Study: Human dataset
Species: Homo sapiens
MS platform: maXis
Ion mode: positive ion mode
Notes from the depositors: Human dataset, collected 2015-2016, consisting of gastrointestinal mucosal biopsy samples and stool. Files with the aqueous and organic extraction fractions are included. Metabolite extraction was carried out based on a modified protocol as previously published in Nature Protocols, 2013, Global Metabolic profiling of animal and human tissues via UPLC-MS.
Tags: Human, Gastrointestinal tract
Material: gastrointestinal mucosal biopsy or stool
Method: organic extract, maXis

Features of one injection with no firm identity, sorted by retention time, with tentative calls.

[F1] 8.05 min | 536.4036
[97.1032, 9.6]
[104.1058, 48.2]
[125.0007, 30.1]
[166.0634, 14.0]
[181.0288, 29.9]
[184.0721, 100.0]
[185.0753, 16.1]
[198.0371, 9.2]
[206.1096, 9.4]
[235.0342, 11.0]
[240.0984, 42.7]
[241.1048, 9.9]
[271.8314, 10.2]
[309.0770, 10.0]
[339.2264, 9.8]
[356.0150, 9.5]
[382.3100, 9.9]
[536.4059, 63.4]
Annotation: Tentatively the lipid LPC O-20:1 (C28H58NO6P, [M+H]+). Estimated probability 0.63.
Assigned peaks: 536.4059 C28H59NO6P+ (precursor); 339.2264 C16H36O5P+; 240.0984 C8H19NO5P+; 184.0721 C5H15NO4P+; 104.1058 C5H14NO+

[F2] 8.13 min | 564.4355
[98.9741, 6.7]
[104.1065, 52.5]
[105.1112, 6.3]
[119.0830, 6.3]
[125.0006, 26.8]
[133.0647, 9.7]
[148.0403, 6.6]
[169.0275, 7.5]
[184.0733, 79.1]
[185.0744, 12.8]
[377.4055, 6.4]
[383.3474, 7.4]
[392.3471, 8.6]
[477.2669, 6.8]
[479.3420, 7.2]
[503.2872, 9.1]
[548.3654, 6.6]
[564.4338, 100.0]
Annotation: Probably LPC O-22:1, C30H62NO6P, as [M+H]+. Estimated probability 0.76.
Assigned peaks: 564.4338 C30H63NO6P+ (precursor); 184.0733 C5H15NO4P+; 133.0647 C9H9O+; 104.1065 C5H14NO+

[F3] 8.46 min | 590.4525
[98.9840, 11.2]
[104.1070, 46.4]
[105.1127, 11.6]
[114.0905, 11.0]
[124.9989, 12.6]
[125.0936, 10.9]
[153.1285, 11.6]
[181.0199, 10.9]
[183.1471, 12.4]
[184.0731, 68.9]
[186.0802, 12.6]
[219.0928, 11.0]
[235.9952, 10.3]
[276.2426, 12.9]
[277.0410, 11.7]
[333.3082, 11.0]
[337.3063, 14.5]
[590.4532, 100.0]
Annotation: Best ion formula, uncertain: C32H65NO6P+.

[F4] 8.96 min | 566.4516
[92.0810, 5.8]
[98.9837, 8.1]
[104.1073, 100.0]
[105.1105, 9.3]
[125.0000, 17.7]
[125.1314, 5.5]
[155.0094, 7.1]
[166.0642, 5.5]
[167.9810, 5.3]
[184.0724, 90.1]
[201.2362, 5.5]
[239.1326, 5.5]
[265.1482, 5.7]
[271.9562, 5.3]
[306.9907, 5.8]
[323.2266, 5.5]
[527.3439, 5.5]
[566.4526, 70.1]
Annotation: Probably LPC O-22:0, C30H64NO6P, as [M+H]+. Estimated probability 0.76.
Assigned peaks: 566.4526 C30H65NO6P+ (precursor); 184.0724 C5H15NO4P+; 155.0094 C3H8O5P+; 125.1314 C9H17+; 125.0000 C2H6O4P+; 104.1073 C5H14NO+; 98.9837 H4O4P+

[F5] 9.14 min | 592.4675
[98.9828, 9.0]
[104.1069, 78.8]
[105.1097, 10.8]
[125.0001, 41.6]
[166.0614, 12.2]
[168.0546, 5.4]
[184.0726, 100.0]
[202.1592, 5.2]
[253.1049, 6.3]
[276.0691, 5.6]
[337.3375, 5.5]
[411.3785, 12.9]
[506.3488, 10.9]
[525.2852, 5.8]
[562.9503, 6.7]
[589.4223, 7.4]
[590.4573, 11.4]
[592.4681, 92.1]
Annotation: Probably LPC O-24:1, C32H66NO6P, as [M+H]+. Estimated probability 0.76.
Assigned peaks: 592.4681 C32H67NO6P+ (precursor); 202.1592 C14H20N+; 184.0726 C5H15NO4P+; 166.0614 C5H13NO3P+; 125.0001 C2H6O4P+; 104.1069 C5H14NO+; 98.9828 H4O4P+

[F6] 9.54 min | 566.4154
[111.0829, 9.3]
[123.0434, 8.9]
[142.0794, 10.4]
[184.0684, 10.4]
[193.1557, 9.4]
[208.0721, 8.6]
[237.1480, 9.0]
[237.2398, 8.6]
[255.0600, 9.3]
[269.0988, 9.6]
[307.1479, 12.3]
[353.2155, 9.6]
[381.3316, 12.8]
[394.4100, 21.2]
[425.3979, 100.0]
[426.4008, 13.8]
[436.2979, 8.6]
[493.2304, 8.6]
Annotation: Best ion formula, uncertain: C29H61NO7P+. Class: Glycerophospholipids. Estimated probability 0.77.
Assigned peaks: 425.3979 C27H53O3+; 237.1480 C14H21O3+; 208.0721 C7H15NO4P+; 123.0434 C7H7O2+

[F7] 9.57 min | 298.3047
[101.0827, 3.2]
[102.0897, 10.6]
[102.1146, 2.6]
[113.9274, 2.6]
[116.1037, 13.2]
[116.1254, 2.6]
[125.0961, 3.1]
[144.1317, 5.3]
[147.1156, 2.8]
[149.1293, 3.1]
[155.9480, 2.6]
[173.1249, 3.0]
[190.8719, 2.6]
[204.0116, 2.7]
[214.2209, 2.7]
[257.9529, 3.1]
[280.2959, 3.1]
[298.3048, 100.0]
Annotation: Unassigned.

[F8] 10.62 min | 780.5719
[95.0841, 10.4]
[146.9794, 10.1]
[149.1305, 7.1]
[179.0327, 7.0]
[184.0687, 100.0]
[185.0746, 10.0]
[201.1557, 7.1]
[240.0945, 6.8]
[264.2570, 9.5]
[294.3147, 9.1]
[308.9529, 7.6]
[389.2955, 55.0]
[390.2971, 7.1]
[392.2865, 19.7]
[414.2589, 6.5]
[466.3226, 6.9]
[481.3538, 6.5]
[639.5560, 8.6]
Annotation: Best ion formula, uncertain: C41H83NO10P+. Much of the strong signal is not assigned to this ion.

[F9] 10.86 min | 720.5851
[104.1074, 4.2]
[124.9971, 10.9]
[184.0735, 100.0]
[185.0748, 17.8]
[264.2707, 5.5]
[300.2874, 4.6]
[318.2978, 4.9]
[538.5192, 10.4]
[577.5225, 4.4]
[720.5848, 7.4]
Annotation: Probably PC O-32:0, C40H82NO7P, as [M+H]+. Estimated probability 0.76.
Assigned peaks: 720.5848 C40H83NO7P+ (precursor); 538.5192 C34H68NO3+; 318.2978 C18H40NO3+; 300.2874 C18H38NO2+; 184.0735 C5H15NO4P+; 104.1074 C5H14NO+

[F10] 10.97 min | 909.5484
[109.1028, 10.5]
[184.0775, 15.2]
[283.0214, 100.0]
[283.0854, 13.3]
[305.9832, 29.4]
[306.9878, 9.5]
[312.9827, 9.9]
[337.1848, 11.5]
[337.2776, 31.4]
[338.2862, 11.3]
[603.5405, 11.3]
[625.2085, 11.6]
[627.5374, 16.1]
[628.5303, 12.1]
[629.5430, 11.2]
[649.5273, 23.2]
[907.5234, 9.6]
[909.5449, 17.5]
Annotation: Tentatively the lipid PI 38:4 (C47H83O13P, [M+Na]+). A better scan would help confirm this. Estimated probability 0.66.
Assigned peaks: 909.5449 C47H83NaO13P+ (precursor); 337.1848 C15H29O8+

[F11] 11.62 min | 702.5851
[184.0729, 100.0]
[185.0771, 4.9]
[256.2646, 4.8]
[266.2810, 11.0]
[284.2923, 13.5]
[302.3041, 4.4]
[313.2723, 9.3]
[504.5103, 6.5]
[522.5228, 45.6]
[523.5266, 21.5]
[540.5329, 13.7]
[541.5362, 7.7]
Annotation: Neutral losses: C6H10O5 to 540.5329, C6H12O6 to 522.5228.

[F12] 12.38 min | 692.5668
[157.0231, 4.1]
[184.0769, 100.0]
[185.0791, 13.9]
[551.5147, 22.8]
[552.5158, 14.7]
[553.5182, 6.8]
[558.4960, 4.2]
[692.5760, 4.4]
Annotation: Best ion formula, uncertain: C37H79N3O6P+.

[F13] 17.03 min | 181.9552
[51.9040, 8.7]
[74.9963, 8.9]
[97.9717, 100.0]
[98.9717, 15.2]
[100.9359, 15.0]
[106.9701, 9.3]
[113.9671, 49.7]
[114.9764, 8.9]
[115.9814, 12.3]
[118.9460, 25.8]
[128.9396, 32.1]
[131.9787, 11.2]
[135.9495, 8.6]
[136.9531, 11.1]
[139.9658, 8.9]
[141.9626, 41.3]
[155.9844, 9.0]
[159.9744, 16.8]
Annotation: Likely inorganic or metal-containing ion. Estimated probability 0.65.
